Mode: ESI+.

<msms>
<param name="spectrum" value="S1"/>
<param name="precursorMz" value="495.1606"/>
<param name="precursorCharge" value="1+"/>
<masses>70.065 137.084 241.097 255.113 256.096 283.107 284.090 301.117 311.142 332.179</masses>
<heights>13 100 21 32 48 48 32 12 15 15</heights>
<ann>"C4H8N+" "C8H11NO+•" "C14H13N2O2+" "C15H15N2O2+" "C15H14NO3+" "C16H15N2O3+" "C13H16O7+•" "C16H17N2O4+" "" ""</ann>
</msms>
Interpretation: Ion formula probably C22H27N2O11+. This ion alone may not settle the call. Retention time: 2.9 min.

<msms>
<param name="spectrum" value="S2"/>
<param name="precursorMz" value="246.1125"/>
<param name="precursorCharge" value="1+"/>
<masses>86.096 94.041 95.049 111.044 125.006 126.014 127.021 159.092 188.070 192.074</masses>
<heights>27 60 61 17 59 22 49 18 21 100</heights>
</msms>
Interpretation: Composition C14H16NO3+; not identified further. A better scan would help confirm this. Some main peaks are unassigned, so the spectrum may be mixed. Retention time: 2.8 min.

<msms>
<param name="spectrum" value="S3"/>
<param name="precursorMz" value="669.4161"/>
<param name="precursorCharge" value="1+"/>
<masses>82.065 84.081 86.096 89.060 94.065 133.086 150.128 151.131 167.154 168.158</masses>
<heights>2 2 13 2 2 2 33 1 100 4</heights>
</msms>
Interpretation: Tentative formulas, best first: C31H61N2O13+, score 0.35. Fragments with one fitting formula: 167.154 C10H19N2+, 150.128 C10H16N+, 86.096 C5H12N+. Retention time: 2.8 min.

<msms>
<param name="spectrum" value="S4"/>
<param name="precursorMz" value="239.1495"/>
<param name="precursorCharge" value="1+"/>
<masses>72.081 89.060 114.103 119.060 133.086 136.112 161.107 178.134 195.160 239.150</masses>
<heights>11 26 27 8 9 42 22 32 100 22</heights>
<ann>"C4H10N+" "" "C5H12N3+" "C7H7N2+" "" "C9H14N+" "C10H13N2+" "C10H16N3+" "C10H19N4+" "C11H19N4O2+ (precursor)"</ann>
</msms>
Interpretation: Ion C11H19N4O2+, likely [M+H]+ of C11H18N4O2; structure open. Retention time: 2.9 min.

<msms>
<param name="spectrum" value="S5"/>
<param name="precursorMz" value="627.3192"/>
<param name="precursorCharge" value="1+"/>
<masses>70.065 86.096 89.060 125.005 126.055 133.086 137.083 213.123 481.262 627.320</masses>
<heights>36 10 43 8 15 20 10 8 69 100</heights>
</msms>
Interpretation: Precursor loses C6H10O4 to 481.262. Fragments with one fitting formula: 126.055 C6H8NO2+, 89.060 C4H9O2+, 86.096 C5H12N+, 70.065 C4H8N+. Retention time: 2.8 min.

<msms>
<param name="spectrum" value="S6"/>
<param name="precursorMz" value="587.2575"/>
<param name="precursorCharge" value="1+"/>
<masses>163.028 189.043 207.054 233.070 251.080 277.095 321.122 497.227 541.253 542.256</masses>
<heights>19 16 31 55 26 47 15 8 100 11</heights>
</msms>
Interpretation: Precursor loses CH2O2 to 541.253. Retention time: 2.9 min.

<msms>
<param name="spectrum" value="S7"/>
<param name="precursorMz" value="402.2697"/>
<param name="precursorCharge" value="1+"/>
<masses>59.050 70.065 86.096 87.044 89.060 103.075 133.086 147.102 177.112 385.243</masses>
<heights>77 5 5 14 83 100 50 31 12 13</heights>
<ann>"C3H7O+" "" "" "C4H7O2+" "C4H9O2+" "C5H11O2+" "" "C7H15O3+" "C8H17O4+" "C17H37O9+"</ann>
</msms>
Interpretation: Tentatively COCCOCCOCCOCCOCCOCCOCCOCCO (C17H36O9, [M+NH4]+). Likely class: Organooxygen compounds. Retention time: 2.8 min.
Ranked candidates for C17H36O9 [M+NH4]+: COCCOCCOCCOCCOCCOCCOCCOCCO, p=70%; something else, p=30%

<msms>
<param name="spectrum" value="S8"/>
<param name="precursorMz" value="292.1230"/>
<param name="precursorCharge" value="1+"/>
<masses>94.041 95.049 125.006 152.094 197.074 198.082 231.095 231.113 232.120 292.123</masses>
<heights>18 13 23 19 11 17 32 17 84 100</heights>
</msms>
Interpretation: Ion C13H18N5OS+, likely [M+H]+ of C13H17N5OS; structure open. Retention time: 2.8 min.

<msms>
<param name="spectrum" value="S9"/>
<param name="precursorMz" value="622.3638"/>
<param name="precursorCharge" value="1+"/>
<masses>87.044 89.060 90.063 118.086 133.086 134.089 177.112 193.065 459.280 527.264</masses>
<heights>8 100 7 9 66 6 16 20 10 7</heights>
<ann>"C4H7O2+" "C4H9O2+" "" "" "" "" "C8H17O4+" "C14H9O+" "C20H43O11+" ""</ann>
</msms>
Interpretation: Ion C26H56NO15+, likely [M+NH4]+ of C26H52O15; structure open. Retention time: 2.8 min.
Ranked candidates for C26H52O15 [M+NH4]+: CC1OC(OCCOCCOCCOCCOCCOCCOCCOCCOCCOCCO)C(O)C(O)C1O (in silico), p=8%; O=C(CO)OCCOCCOCCOCCOCCOCCOCCOCCOCCOCCOCCOCCO, p=4%; O=C(CCOCCOCCOCCOCCOCCOCCOCCOCCOCCOCCO)OCC(O)CO (in silico), p=3%; something else, p=85%

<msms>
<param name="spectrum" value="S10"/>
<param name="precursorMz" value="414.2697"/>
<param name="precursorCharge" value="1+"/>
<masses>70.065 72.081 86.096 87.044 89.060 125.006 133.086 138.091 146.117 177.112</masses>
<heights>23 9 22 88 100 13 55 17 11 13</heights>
<ann>"" "" "" "C4H7O2+" "C4H9O2+" "" "" "" "" "C8H17O4+"</ann>
</msms>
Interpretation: Ion formula probably C18H40NO9+. Retention time: 2.8 min.

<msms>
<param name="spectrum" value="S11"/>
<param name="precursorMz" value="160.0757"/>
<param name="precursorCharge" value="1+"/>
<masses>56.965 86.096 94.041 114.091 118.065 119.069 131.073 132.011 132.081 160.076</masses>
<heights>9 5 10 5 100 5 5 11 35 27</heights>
<ann>"" "" "C6H6O+•" "" "C8H8N+" "" "" "" "C9H10N+" "C10H10NO+ (precursor)"</ann>
</msms>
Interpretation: Tentatively Indole-3-acetaldehyde, O=CCc1c[nH]c2ccccc12 (C10H9NO, [M+H]+). Likely class: Indoles and derivatives. Retention time: 2.8 min.
Ranked candidates for C10H9NO [M+H]+: Indole-3-acetaldehyde, O=CCc1c[nH]c2ccccc12, p=55%; something else, p=45%

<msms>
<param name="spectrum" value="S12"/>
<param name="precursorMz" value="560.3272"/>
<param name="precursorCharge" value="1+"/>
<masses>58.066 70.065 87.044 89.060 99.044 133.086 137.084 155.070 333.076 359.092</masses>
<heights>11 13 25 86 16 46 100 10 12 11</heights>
<ann>"" "" "C4H7O2+" "C4H9O2+" "C5H7O2+" "" "" "C8H11O3+" "" ""</ann>
</msms>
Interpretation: Ion formula probably C24H50NO13+. A better scan would help confirm this. Retention time: 2.8 min.

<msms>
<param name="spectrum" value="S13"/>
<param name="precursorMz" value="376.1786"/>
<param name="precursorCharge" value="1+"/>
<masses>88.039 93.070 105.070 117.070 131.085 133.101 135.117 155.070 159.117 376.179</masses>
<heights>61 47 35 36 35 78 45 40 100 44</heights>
<ann>"C3H6NO2+" "C7H9+" "C8H9+" "C9H9+" "C10H11+" "" "C10H15+" "C8H11O3+" "C12H15+" "C17H30NO6S+ (precursor)"</ann>
</msms>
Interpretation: Ion formula probably C17H30NO6S+. Retention time: 2.8 min.

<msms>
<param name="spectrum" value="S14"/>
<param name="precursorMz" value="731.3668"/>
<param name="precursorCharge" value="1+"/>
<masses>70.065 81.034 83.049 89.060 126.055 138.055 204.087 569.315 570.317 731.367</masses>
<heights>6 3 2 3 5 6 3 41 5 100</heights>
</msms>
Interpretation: Precursor loses C6H10O5 to 569.315. Fragments with one fitting formula: 126.055 C6H8NO2+, 89.060 C4H9O2+, 83.049 C5H7O+, 81.034 C5H5O+, 70.065 C4H8N+. Retention time: 2.8 min.

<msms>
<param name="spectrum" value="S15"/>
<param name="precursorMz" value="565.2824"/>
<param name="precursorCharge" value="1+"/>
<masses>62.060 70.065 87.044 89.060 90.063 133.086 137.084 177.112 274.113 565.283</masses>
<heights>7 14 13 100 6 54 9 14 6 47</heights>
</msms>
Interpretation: Fragments with one fitting formula: 89.060 C4H9O2+, 87.044 C4H7O2+, 70.065 C4H8N+, 62.060 C2H8NO+. Retention time: 2.8 min.

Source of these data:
Source: Homo sapiens
Instrument: Q Exactive
Study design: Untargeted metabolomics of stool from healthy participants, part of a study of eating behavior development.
This injection: extract: ethanol-water (9:1); clinical group: healthy; material: stool; method: C18 RP-UHPLC, Q Exactive, positive mode
Project: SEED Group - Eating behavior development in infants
Tags: Metabolomics
